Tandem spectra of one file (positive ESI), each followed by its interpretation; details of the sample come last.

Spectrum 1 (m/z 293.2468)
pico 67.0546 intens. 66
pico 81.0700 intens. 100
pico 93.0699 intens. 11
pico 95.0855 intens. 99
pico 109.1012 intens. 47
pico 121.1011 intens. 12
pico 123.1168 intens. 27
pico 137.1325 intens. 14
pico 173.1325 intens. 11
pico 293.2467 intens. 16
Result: Tentatively the lipid FA 18:3 methyl ester (C19H32O2, [M+H]+). Confidence 0.59. Observed at 5.0 min.
Assigned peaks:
  293.2467: C19H33O2+ precursor
  137.1325: C10H17+ loss of C9H16O2
  123.1168: C9H15+ loss of C10H18O2
  121.1011: C9H13+ loss of C10H20O2
  109.1012: C8H13+ loss of C11H20O2
  95.0855: C7H11+ loss of C12H22O2
  93.0699: C7H9+
  81.0700: C6H9+
  67.0546: C5H7+

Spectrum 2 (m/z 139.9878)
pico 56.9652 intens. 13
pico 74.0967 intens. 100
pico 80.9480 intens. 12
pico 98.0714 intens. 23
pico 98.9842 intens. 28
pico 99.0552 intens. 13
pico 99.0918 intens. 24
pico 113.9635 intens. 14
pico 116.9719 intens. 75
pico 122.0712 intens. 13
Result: Likely inorganic or metal-containing ion. A better scan would help confirm this. Confidence 0.78. Observed at 5.0 min.

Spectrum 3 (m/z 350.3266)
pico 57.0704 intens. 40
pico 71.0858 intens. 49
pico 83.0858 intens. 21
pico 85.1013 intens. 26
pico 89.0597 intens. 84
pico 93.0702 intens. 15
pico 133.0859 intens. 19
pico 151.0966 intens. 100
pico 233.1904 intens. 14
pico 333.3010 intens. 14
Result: [M+NH4]+ of C19H40O4; a weak lead is 2-[2-(2-tridecoxyethoxy)ethoxy]ethanol, CCCCCCCCCCCCCOCCOCCOCCO or something close to it. Likely class: Organooxygen compounds. Confidence 0.54. Observed at 5.1 min.
Assigned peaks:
  333.3010: C19H41O4+ loss of NH3
  151.0966: C6H15O4+ loss of C13H29N
  93.0702: C7H9+
  85.1013: C6H13+
  83.0858: C6H11+
  71.0858: C5H11+
  57.0704: C4H9+
Chance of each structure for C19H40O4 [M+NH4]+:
  54% 2-[2-(2-tridecoxyethoxy)ethoxy]ethanol, CCCCCCCCCCCCCOCCOCCOCCO
  7% 2-[2-[2-(11-methyldodecoxy)ethoxy]ethoxy]ethanol, CC(C)CCCCCCCCCCOCCOCCOCCO
  39% not listed

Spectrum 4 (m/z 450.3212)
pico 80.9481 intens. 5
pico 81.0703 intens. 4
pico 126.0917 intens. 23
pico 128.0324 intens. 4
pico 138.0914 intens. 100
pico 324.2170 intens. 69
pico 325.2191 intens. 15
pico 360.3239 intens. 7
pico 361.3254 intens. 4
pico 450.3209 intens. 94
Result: Tentative composition C26H44NO5+. Confidence 0.76. Observed at 5.1 min.
Assigned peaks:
  450.3209: C26H44NO5+ precursor
  324.2170: C18H30NO4+ loss of C8H14O
  138.0914: C8H12NO+
  126.0917: C7H12NO+
  81.0703: C6H9+

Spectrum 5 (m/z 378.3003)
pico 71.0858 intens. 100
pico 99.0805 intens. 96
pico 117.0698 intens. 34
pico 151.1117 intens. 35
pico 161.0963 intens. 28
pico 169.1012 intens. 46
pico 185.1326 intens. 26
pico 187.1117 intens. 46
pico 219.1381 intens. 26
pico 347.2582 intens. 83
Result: Tentative composition C23H40NO3+. A better scan would help confirm this. Confidence 0.78. Observed at 5.1 min.
Assigned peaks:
  347.2582: C22H35O3+ loss of CH5N
  219.1381: C14H19O2+ loss of C9H21NO
  187.1117: C13H15O+ loss of C10H25NO2
  185.1326: C14H17+ loss of C9H23NO3
  169.1012: C13H13+
  161.0963: C11H13O+
  151.1117: C10H15O+
  117.0698: C9H9+
  99.0805: C6H11O+
  71.0858: C5H11+

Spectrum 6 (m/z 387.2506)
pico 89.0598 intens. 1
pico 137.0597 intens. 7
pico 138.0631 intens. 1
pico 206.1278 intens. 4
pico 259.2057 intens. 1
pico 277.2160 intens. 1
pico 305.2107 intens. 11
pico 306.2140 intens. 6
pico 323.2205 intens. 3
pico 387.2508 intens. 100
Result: Likely formula C22H36O4 ([M+Na]+, ion C22H36NaO4+). Confidence 0.77. Observed at 5.1 min.
Assigned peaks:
  387.2508: C22H36NaO4+ precursor
  305.2107: C19H29O3+ loss of C3H7NaO
  277.2160: C18H29O2+ loss of C4H7NaO2
  259.2057: C18H27O+ loss of C4H9NaO3
  137.0597: C8H9O2+

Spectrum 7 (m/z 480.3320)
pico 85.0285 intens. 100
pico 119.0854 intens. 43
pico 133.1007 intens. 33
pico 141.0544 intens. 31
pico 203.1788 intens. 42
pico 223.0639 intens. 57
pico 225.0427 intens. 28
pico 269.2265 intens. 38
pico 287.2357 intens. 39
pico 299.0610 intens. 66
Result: Tentative composition C27H46NO6+. Confidence 0.63. Observed at 5.2 min.
Assigned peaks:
  287.2357: C20H31O+ loss of C7H15NO5
  269.2265: C20H29+
  203.1788: C15H23+
  141.0544: C7H9O3+
  133.1007: C10H13+
  119.0854: C9H11+
  85.0285: C4H5O2+

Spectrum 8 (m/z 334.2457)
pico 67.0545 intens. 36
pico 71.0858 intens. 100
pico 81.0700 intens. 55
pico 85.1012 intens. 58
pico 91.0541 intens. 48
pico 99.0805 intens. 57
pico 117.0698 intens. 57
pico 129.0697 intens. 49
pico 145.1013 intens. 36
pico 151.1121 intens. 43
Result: Tentative composition C21H33O3+. What was isolated is the M+1 isotope of that ion. Confidence 0.73. Observed at 5.2 min.

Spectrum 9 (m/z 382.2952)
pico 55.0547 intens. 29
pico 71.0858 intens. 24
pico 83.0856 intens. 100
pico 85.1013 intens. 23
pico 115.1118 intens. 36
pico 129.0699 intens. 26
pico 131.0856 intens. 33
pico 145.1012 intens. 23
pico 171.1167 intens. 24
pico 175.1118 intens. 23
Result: Likely formula C22H36O4 ([M+NH4]+, ion C22H40NO4+). Confidence 0.85. Observed at 5.2 min.
Assigned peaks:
  175.1118: C12H15O+
  171.1167: C13H15+
  145.1012: C11H13+
  131.0856: C10H11+
  129.0699: C10H9+
  115.1118: C7H15O+
  85.1013: C6H13+
  83.0856: C6H11+
  71.0858: C5H11+
  55.0547: C4H7+

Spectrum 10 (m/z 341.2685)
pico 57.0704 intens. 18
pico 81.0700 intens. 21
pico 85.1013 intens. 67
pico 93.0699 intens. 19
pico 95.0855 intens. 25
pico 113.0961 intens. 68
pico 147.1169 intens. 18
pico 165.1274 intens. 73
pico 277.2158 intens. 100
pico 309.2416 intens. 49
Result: Likely formula C20H36O4 ([M+H]+, ion C20H37O4+). Confidence 0.77. Observed at 5.2 min.
Assigned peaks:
  309.2416: C19H33O3+ loss of CH4O
  277.2158: C18H29O2+ loss of C2H8O2
  165.1274: C11H17O+ loss of C9H20O3
  147.1169: C11H15+ loss of C9H22O4
  113.0961: C7H13O+
  95.0855: C7H11+
  93.0699: C7H9+
  85.1013: C6H13+
  81.0700: C6H9+
  57.0704: C4H9+

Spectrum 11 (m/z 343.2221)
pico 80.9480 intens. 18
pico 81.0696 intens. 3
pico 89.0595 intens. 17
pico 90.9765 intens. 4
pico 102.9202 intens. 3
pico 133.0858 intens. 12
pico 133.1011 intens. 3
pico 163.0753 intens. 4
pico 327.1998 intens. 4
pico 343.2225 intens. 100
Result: Tentative composition C20H32NaO3+. This ion alone may not settle the call. Confidence 0.66. Observed at 5.2 min.
Assigned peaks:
  343.2225: C20H32NaO3+ precursor
  163.0753: C10H11O2+ loss of C10H21NaO
  133.1011: C10H13+
  81.0696: C6H9+

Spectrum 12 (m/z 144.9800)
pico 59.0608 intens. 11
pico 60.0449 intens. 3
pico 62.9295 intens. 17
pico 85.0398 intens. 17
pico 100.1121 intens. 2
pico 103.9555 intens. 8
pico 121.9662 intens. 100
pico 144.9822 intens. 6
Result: Likely inorganic or metal-containing ion. A better scan would help confirm this. Confidence 0.78. Observed at 5.3 min.

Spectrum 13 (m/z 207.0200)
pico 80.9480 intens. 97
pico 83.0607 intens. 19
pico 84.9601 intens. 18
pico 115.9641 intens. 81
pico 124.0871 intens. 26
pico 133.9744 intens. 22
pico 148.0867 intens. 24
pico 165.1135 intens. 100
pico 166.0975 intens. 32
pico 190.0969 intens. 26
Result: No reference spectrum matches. Formula: undetermined. Observed at 5.3 min.

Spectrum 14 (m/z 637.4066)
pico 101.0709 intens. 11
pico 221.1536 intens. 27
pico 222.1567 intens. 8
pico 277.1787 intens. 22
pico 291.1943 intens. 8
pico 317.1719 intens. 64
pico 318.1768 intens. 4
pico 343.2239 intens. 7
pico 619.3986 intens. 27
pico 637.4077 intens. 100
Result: Tentative composition C37H58NaO7+. Confidence 0.51. Observed at 5.3 min.
Assigned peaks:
  637.4077: C37H58NaO7+ precursor
  619.3986: C37H56NaO6+ loss of H2O
  343.2239: C20H32NaO3+
  317.1719: C17H26NaO4+
  221.1536: C14H21O2+

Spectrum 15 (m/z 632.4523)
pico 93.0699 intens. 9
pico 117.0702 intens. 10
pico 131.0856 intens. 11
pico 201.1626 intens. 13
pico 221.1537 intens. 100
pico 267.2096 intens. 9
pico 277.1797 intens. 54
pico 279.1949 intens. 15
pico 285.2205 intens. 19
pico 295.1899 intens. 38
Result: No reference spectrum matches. Formula candidates: C37H62NO7+, score 0.76. Assuming C37H62NO7+: fragments: 295.1899 C17H27O4+, 285.2205 C20H29O+, 279.1949 C17H27O3+, 277.1797 C17H25O3+, 267.2096 C20H27+, 221.1537 C14H21O2+, 131.0856 C10H11+, 117.0702 C9H9+, 93.0699 C7H9+. Observed at 5.3 min.

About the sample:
Source given for the study: environmental samples
Mass spectrometer: Q Exactive
Preparation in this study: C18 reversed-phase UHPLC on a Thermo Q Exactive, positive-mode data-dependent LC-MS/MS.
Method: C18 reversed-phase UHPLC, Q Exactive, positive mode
Dataset: EMP 500 Metabolomics
Accession: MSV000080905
